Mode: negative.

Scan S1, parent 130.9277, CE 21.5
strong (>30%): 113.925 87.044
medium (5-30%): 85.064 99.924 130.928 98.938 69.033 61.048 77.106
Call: Likely inorganic or metal-containing ion. The spectrum may be mixed. It comes off at 20.3 min.

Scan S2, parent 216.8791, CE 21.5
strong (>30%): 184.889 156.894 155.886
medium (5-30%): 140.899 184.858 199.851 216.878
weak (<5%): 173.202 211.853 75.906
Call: Likely inorganic or metal-containing ion. It comes off at 20.3 min.

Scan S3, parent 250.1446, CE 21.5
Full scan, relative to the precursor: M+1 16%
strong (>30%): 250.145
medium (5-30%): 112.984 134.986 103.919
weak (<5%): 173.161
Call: Likely inorganic or metal-containing ion. This scan alone may not settle the call. It comes off at 20.3 min.

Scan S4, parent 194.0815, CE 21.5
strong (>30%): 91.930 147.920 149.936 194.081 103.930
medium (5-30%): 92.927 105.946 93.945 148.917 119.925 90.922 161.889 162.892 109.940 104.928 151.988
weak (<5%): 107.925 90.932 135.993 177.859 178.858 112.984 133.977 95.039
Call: Likely inorganic or metal-containing ion. The spectrum may be mixed. It comes off at 20.3 min.

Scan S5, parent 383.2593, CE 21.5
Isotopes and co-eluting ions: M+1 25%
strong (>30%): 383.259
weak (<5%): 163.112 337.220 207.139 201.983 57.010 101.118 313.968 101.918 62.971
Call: Tentative composition C25H35O3-. It comes off at 20.3 min.

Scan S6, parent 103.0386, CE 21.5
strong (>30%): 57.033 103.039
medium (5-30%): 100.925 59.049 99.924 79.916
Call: Losses from the precursor: CH2O2 to 57.033. Formula: undetermined. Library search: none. The spectrum may be mixed. It comes off at 20.4 min.

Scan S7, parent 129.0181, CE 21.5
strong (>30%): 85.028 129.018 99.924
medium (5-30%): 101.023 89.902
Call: Likely inorganic or metal-containing ion. This scan alone may not settle the call. The spectrum may be mixed. It comes off at 20.3 min.

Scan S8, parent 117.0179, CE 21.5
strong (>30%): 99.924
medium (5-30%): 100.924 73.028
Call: Likely inorganic or metal-containing ion. The spectrum may be mixed. It comes off at 20.3 min.

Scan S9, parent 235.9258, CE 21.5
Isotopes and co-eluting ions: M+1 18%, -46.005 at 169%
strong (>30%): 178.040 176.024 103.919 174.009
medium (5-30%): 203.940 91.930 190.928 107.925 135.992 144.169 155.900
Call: Likely inorganic or metal-containing ion. This scan alone may not settle the call. It comes off at 20.4 min.

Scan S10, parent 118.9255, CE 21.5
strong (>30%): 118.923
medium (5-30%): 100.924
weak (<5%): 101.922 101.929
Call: Likely inorganic or metal-containing ion. This scan alone may not settle the call. The spectrum may be mixed. It comes off at 20.3 min.

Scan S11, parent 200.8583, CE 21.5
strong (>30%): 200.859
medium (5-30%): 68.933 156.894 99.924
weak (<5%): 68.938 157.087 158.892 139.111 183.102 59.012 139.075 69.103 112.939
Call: Likely inorganic or metal-containing ion. The spectrum may be mixed. It comes off at 20.4 min.

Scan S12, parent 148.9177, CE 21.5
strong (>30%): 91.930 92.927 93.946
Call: Likely inorganic or metal-containing ion. This scan alone may not settle the call. The spectrum may be mixed. It comes off at 20.3 min.

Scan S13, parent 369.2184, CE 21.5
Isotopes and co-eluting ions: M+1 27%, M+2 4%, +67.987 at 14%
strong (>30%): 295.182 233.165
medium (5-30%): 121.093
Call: Tentative composition C22H29N2O3-. It comes off at 20.3 min.
Peak assignments: m/z 295.182 C19H23N2O- (C3H6O2 lost); m/z 233.165 C14H21N2O-

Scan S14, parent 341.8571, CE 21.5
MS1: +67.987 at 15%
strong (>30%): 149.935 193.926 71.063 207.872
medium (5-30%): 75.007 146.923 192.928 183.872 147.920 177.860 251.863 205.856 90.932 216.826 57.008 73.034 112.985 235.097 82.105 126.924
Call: Likely inorganic or metal-containing ion. It comes off at 20.4 min.

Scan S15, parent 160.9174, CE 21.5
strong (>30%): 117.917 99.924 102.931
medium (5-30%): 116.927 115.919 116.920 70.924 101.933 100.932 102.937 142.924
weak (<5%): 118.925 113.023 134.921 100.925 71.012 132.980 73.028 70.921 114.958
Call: Likely inorganic or metal-containing ion. The spectrum may be mixed. It comes off at 20.3 min.

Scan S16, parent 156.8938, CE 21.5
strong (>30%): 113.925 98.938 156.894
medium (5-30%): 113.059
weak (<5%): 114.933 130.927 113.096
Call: Likely inorganic or metal-containing ion. The spectrum may be mixed. It comes off at 20.3 min.

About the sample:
Organism: Solanum lycopersicum
MS platform: Thermo Q Exactive Plus Orbitrap
Strain: Moneymaker
Method: C30 reversed phase, negative mode
Extract: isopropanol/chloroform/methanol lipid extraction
Treatment: control (no waterlogging)
Material: roots
Sample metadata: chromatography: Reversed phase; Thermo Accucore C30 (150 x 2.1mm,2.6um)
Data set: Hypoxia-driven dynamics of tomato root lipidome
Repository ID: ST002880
